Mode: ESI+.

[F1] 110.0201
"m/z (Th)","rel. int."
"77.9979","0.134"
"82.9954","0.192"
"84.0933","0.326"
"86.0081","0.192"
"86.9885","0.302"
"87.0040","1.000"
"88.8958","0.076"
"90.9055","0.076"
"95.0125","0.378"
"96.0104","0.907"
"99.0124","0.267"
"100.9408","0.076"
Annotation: Likely magnesium adduct ion: MgC2H4N3O+. This scan alone may not settle the call. tR 272 s.

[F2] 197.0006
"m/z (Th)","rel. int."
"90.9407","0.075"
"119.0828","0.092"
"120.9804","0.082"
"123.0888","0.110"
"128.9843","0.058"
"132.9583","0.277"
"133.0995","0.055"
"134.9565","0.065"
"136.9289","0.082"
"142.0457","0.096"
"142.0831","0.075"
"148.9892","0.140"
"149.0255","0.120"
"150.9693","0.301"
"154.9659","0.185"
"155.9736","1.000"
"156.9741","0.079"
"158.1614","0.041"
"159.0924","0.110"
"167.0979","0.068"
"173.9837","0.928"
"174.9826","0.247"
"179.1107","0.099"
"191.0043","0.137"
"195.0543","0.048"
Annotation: Tentative composition C7H5N2O3S+. This scan alone may not settle the call. Some main peaks are unassigned, so the spectrum may be mixed. tR 273 s.

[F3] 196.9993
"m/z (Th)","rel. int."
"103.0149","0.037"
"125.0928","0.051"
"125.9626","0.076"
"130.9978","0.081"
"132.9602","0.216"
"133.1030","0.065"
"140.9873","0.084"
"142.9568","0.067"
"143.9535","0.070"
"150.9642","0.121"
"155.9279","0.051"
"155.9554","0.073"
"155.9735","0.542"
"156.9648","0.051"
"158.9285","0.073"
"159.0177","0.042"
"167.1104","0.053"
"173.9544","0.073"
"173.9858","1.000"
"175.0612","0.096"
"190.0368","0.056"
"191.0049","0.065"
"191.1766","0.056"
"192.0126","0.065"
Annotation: Likely inorganic or metal-containing ion. This scan alone may not settle the call. tR 274 s.

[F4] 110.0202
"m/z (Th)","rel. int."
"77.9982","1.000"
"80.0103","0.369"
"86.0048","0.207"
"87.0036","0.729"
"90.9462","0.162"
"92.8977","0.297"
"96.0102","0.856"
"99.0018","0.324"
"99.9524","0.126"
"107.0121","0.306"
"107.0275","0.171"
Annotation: Likely magnesium adduct ion: MgC2H4N3O+. This scan alone may not settle the call. tR 274 s.

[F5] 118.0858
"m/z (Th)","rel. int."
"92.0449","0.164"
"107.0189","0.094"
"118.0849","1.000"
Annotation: Tentative composition C5H12NO2+. This scan alone may not settle the call. tR 277 s.

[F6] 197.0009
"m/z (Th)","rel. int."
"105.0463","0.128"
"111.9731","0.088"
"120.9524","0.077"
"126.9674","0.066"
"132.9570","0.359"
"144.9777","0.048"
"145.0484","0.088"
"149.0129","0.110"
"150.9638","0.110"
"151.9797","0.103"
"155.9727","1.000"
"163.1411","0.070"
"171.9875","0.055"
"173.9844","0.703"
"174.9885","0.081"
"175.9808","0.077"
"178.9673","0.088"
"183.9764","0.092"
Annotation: Likely inorganic or metal-containing ion. tR 278 s.

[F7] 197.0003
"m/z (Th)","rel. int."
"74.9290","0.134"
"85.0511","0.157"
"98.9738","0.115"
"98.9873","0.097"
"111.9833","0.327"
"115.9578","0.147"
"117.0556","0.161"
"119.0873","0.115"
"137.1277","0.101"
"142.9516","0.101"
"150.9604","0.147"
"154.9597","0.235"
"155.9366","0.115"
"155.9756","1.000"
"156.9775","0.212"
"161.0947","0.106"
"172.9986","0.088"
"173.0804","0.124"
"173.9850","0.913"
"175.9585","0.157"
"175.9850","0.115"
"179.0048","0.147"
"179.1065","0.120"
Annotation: Tentative composition C7H5N2O3S+. This scan alone may not settle the call. Some main peaks are unassigned, so the spectrum may be mixed. tR 279 s.

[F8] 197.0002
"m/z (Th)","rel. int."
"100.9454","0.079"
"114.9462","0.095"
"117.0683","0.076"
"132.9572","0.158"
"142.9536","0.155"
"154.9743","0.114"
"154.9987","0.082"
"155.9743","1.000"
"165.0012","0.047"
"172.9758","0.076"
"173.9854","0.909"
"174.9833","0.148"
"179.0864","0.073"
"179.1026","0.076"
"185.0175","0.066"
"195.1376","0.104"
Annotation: Likely inorganic or metal-containing ion. tR 280 s.

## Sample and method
Instrument: maXis
Run type: pooled QC
Title: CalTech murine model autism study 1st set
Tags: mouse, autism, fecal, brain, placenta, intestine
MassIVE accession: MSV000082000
